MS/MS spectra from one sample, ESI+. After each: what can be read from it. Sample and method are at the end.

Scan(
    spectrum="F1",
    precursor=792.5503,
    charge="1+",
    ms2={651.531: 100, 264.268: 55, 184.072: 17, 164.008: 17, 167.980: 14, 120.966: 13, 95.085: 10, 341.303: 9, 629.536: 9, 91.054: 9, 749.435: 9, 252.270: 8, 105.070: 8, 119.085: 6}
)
Neutral losses: C2H8NO4P to 651.531. Assigned ions: 341.303 C21H41O3+, 264.268 C18H34N+, 184.072 C5H15NO4P+, 95.085 C7H11+. Ion formula C45H79NO8P+; adduct and structure open. Elutes at 80.3 min.

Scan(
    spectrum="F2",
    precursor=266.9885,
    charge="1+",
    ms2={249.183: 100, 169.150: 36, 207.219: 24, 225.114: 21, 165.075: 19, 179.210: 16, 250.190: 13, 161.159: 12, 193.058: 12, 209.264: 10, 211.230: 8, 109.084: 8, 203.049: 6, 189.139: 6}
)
Reads as inorganic or metal-containing ion. A better scan would help confirm this. Elutes at 80.3 min.

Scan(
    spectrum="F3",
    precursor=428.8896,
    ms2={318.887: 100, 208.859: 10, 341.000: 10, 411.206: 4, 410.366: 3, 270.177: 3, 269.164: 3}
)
Ion formula C9H16Cl6O4P+; adduct and structure open. A better scan would help confirm this. Elutes at 80.4 min.

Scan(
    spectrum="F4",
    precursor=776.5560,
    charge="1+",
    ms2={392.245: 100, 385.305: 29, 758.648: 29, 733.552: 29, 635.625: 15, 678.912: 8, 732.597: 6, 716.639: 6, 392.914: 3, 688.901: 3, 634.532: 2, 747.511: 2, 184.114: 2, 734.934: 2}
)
Neutral losses: HNCO to 733.552. Tentatively the lipid PE 40:5 (C45H80NO8P, [M+H-H2O]+). Elutes at 80.5 min.

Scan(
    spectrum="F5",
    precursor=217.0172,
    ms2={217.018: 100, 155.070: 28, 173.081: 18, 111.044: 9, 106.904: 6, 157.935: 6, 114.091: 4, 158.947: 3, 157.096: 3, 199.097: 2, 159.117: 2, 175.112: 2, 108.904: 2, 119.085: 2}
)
Unknown. Elutes at 80.5 min.

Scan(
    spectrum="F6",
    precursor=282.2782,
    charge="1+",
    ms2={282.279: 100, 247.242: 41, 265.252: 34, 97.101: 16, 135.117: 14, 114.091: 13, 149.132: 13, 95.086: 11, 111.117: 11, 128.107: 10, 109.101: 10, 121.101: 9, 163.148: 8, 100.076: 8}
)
Neutral losses: NH3 to 265.252, H2O + NH3 to 247.242. Fragments: 265.252 C18H33O+, 247.242 C18H31+, 97.101 C7H13+. Tentatively the lipid FA 18:1 amide (C18H35NO, [M+H]+). Elutes at 80.6 min.

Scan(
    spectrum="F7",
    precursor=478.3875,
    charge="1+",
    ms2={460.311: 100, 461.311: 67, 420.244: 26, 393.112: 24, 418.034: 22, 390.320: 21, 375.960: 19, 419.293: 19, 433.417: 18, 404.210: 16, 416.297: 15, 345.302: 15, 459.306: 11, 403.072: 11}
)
Best ion formula, uncertain: C29H52NO4+. A better scan would help confirm this. Some main peaks are unassigned, so the spectrum may be mixed. Elutes at 80.6 min.

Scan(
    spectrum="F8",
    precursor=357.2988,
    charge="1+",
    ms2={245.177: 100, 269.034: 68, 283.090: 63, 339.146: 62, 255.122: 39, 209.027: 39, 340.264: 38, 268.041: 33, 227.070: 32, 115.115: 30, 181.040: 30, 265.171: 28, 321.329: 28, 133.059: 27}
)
Best ion formula, uncertain: C21H41O4+. A better scan would help confirm this. Some main peaks are unassigned, so the spectrum may be mixed. Elutes at 80.7 min.

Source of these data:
Organism: Mus musculus
MS platform: LTQ Orbitrap Velos
Study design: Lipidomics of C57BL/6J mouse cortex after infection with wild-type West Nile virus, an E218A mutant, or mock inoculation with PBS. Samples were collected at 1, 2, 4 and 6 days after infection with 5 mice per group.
Material: brain cortex
Strain: C57BL/6J
Method: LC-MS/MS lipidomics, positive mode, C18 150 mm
Treatment: West Nile virus E218A mutant
Time: 2 days
Extract: MPLEx chloroform/methanol, lipid phase
Project: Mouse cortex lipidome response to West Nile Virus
Keywords: omics, lipidomics, WNV
Repository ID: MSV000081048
